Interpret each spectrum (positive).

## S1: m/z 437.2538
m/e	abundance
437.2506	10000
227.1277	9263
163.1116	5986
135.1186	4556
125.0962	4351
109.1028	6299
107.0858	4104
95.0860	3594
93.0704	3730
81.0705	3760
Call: By mass alone: 107.0858 C8H11+, 95.0860 C7H11+, 93.0704 C7H9+, 81.0705 C6H9+. tR 287 s.

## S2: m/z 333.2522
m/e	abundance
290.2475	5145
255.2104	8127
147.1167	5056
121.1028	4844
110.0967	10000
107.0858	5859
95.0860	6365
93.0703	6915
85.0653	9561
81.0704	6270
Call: Losses from the precursor: HNCO to 290.2475. By mass alone: 147.1167 C11H15+, 110.0967 C7H12N+, 107.0858 C8H11+, 95.0860 C7H11+, 93.0703 C7H9+, 85.0653 C5H9O+, 81.0704 C6H9+. Candidate ion formulas, none certain: C20H33N2O2+ (score 0.14, explains 86%). tR 290 s.

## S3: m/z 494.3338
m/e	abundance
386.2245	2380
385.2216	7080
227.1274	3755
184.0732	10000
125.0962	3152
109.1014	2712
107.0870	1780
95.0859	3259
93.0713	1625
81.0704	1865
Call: By mass alone: 109.1014 C8H13+, 95.0859 C7H11+, 81.0704 C6H9+. tR 296 s.

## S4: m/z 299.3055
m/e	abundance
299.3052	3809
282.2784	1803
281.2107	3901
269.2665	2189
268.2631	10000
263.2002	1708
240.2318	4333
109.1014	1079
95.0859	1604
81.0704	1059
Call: Likely formula C18H38N2O ([M+H]+, ion C18H39N2O+). tR 298 s.
Possible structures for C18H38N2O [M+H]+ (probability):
N-[3-(methylamino)propyl]tetradecanamide, CCCCCCCCCCCCCC(=O)NCCCNC 30%
N-(4-aminobutyl)tetradecanamide, CCCCCCCCCCCCCC(=O)NCCCCN 4%
other 66%
Assigned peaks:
81.0704 = C6H9+
95.0859 = C7H11+
109.1014 = C8H13+
240.2318 = C15H30NO+
268.2631 = C17H34NO+
282.2784 = C18H36NO+
299.3052 = C18H39N2O+ precursor

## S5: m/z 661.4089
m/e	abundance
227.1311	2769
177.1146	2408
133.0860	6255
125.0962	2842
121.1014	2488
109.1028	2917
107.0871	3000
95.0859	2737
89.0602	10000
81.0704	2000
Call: By mass alone: 133.0860 C6H13O3+, 95.0859 C7H11+, 89.0602 C4H9O2+, 81.0704 C6H9+. Commonly read as 133.0860 (polyethylene glycol unit), 89.0602 (polyethylene glycol unit), though other structures fit. tR 305 s.

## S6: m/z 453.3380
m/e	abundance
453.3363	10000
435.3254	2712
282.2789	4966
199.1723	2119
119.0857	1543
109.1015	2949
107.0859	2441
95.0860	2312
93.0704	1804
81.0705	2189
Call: Ion formula C30H45O3+; adduct and structure open. tR 305 s.
Assigned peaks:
81.0705 = C6H9+
93.0704 = C7H9+
95.0860 = C7H11+
107.0859 = C8H11+
109.1015 = C8H13+
119.0857 = C9H11+
435.3254 = C30H43O2+
453.3363 = C30H45O3+ precursor

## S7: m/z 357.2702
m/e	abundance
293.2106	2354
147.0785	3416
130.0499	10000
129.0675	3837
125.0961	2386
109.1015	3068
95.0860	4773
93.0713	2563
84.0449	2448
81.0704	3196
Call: By mass alone: 130.0499 C5H8NO3+, 109.1015 C8H13+, 95.0860 C7H11+, 84.0449 C4H6NO+, 81.0704 C6H9+. Commonly read as 84.0449 (glutamate or glutamine fragment), though other structures fit. tR 307 s.

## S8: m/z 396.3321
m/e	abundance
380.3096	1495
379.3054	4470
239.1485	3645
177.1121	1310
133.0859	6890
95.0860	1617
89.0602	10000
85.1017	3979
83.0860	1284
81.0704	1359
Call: Likely formula C20H42O6 ([M+NH4]+, ion C20H46NO6+). tR 310 s.
Possible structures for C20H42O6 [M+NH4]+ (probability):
2-[2-[2-[2-(2-decoxyethoxy)ethoxy]ethoxy]ethoxy]ethanol, CCCCCCCCCCOCCOCCOCCOCCOCCO 52%
CCCCC(C)CCCCOCCOCCOCCOCCOCCO 6%
CCCCCCC(C)CCOCCOCCOCCOCCOCCO 5%
CC(C)CCCCCCCOCCOCCOCCOCCOCCO 4%
CCCCCC(C)CCCOCCOCCOCCOCCOCCO 4%
other 29%
Assigned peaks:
81.0704 = C6H9+
83.0860 = C6H11+
85.1017 = C6H13+
89.0602 = C4H9O2+
95.0860 = C7H11+
133.0859 = C6H13O3+
177.1121 = C8H17O4+
239.1485 = C10H23O6+
379.3054 = C20H43O6+

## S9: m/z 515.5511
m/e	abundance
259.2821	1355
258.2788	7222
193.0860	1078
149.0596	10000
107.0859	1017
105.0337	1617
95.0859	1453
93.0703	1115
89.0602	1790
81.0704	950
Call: Best ion formula, uncertain: C32H71N2O2+. Another ion of the same compound would help confirm this. tR 311 s.

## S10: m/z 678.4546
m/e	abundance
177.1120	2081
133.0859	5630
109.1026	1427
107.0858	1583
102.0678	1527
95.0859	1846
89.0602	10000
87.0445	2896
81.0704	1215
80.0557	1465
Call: By mass alone: 133.0859 C6H13O3+, 107.0858 C8H11+, 95.0859 C7H11+, 89.0602 C4H9O2+, 87.0445 C4H7O2+, 81.0704 C6H9+. Commonly read as 133.0859 (polyethylene glycol unit), 89.0602 (polyethylene glycol unit), though other structures fit. Candidate ion formulas, none certain: C38H64NO9+ (score 0.17, explains 83%). tR 313 s.

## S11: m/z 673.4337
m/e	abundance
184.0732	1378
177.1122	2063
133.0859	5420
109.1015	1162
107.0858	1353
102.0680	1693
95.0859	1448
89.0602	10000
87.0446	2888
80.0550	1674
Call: By mass alone: 133.0859 C6H13O3+, 109.1015 C8H13+, 107.0858 C8H11+, 95.0859 C7H11+, 89.0602 C4H9O2+, 87.0446 C4H7O2+. Commonly read as 133.0859 (polyethylene glycol unit), 89.0602 (polyethylene glycol unit), though other structures fit. Candidate ion formulas, none certain: C36H65O9S+ (score 0.24, explains 87%). tR 326 s.

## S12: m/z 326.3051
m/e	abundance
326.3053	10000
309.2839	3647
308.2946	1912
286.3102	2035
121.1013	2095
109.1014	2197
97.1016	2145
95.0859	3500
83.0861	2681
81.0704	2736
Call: Ion formula C20H40NO2+; adduct and structure open. tR 339 s.
Assigned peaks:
81.0704 = C6H9+
83.0861 = C6H11+
95.0859 = C7H11+
97.1016 = C7H13+
109.1014 = C8H13+
308.2946 = C20H38NO+
326.3053 = C20H40NO2+ precursor

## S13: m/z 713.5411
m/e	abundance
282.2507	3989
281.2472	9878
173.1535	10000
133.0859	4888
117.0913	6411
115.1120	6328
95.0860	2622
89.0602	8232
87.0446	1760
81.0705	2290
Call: Best ion formula, uncertain: C37H77O12+. Another ion of the same compound would help confirm this. tR 341 s.
Assigned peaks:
81.0705 = C6H9+
87.0446 = C4H7O2+
89.0602 = C4H9O2+
95.0860 = C7H11+
115.1120 = C7H15O+
117.0913 = C6H13O2+
133.0859 = C6H13O3+
173.1535 = C10H21O2+
281.2472 = C18H33O2+

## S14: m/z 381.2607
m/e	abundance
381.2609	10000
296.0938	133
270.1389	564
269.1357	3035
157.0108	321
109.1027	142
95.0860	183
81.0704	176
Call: Best ion formula, uncertain: C20H38NaO5+. Another ion of the same compound would help confirm this. tR 346 s.
Assigned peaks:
81.0704 = C6H9+
95.0860 = C7H11+
157.0108 = C4H6NaO5+
269.1357 = C12H22NaO5+
381.2609 = C20H38NaO5+ precursor

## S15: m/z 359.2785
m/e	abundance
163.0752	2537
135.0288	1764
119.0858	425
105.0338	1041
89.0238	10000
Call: Likely formula C20H38O5 ([M+H]+, ion C20H39O5+). tR 347 s.
Assigned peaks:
89.0238 = C3H5O3+
105.0338 = C7H5O+
119.0858 = C9H11+
135.0288 = C4H7O5+
163.0752 = C10H11O2+

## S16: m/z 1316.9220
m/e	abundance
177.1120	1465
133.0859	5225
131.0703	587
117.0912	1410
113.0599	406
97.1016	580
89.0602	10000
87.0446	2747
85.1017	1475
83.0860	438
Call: Tentatively CCCCCCCCCCCCCCCCOCCOCCOCCOCCOCCOCCOCCOCCOCCOCCOCCOCCOCCOCCOCCOCCOCCOCCOCCOCCOCCOCCOCCOCCO or a related isomer (C64H130O25, [M+NH4]+). tR 352 s.
Possible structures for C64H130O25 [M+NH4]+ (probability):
CCCCCCCCCCCCCCCCOCCOCCOCCOCCOCCOCCOCCOCCOCCOCCOCCOCCOCCOCCOCCOCCOCCOCCOCCOCCOCCOCCOCCOCCO 53%
other 47%
Assigned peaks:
83.0860 = C6H11+
85.1017 = C6H13+
87.0446 = C4H7O2+
89.0602 = C4H9O2+
97.1016 = C7H13+
113.0599 = C6H9O2+
117.0912 = C6H13O2+
131.0703 = C6H11O3+
133.0859 = C6H13O3+
177.1120 = C8H17O4+

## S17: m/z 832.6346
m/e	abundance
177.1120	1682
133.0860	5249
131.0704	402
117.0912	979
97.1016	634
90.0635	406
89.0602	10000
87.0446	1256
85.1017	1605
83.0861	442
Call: Tentatively CCCCCCCCCCCCCCCCOCCOCCOCCOCCOCCOCCOCCOCCOCCOCCOCCOCCOCCO or a related isomer (C42H86O14, [M+NH4]+). Likely class: Organooxygen compounds. tR 358 s.
Assigned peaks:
83.0861 = C6H11+
85.1017 = C6H13+
87.0446 = C4H7O2+
89.0602 = C4H9O2+
97.1016 = C7H13+
117.0912 = C6H13O2+
131.0704 = C6H11O3+
133.0860 = C6H13O3+
177.1120 = C8H17O4+

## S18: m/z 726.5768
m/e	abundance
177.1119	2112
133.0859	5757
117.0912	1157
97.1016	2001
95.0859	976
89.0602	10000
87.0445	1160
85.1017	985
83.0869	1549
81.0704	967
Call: Tentatively CCCCCCCCC=CCCCCCCCCOCCOCCOCCOCCOCCOCCOCCOCCOCCOCCO or a related isomer (C38H76O11, [M+NH4]+). tR 361 s.
Possible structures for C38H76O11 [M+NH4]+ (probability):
CCCCCCCCC=CCCCCCCCCOCCOCCOCCOCCOCCOCCOCCOCCOCCOCCO 59%
other 41%
Assigned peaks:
81.0704 = C6H9+
85.1017 = C6H13+
87.0445 = C4H7O2+
95.0859 = C7H11+
97.1016 = C7H13+
117.0912 = C6H13O2+

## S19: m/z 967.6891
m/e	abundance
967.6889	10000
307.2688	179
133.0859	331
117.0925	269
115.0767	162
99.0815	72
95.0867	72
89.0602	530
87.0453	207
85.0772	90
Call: By mass alone: 133.0859 C6H13O3+, 89.0602 C4H9O2+. Commonly read as 133.0859 (polyethylene glycol unit), 89.0602 (polyethylene glycol unit), though other structures fit. tR 363 s.

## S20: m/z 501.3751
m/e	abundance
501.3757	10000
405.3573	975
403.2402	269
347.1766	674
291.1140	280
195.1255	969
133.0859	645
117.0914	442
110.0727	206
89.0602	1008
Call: Likely formula C26H54O7 ([M+Na]+, ion C26H54NaO7+). Another ion of the same compound would help confirm this. tR 364 s.
Assigned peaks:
117.0914 = C6H13O2+
405.3573 = C23H49O5+
501.3757 = C26H54NaO7+ precursor

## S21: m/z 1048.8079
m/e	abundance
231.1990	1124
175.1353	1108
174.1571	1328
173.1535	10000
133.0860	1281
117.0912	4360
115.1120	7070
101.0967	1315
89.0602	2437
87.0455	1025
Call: By mass alone: 133.0860 C6H13O3+, 117.0912 C6H13O2+, 115.1120 C7H15O+, 101.0967 C6H13O+, 89.0602 C4H9O2+. Commonly read as 89.0602 (polyethylene glycol unit), though other structures fit. tR 366 s.

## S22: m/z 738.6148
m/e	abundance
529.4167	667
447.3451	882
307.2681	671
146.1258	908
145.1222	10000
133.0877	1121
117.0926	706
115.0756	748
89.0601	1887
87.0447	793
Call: By mass alone: 115.0756 C6H11O2+, 89.0601 C4H9O2+, 87.0447 C4H7O2+. Commonly read as 89.0601 (polyethylene glycol unit), though other structures fit. tR 386 s.

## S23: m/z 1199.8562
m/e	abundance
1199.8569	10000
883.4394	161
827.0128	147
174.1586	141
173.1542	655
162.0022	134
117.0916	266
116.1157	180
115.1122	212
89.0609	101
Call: By mass alone: 173.1542 C10H21O2+, 117.0916 C6H13O2+, 115.1122 C7H15O+. tR 393 s.

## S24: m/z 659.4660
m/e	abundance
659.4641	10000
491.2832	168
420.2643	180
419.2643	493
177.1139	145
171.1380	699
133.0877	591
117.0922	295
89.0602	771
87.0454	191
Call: By mass alone: 171.1380 C10H19O2+, 89.0602 C4H9O2+. Commonly read as 89.0602 (polyethylene glycol unit), though other structures fit. tR 429 s.

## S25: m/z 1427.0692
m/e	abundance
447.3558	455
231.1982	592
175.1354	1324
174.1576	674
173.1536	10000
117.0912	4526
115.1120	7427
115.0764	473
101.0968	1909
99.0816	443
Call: By mass alone: 117.0912 C6H13O2+, 115.1120 C7H15O+, 101.0968 C6H13O+. tR 449 s.

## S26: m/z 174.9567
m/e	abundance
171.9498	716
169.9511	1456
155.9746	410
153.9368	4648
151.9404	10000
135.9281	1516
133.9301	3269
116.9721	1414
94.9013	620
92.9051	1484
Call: Reads as inorganic or metal-containing ion. tR 469 s.

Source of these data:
Species: Homo sapiens
MS platform: Q Exactive
Preparation in this study: Prewashed swabs wetted with 50% ethanol; extracts analyzed by data dependent LC-MS/MS on a Q Exactive.
Extract: 50% ethanol swab
Material: skin and surface swab
Study: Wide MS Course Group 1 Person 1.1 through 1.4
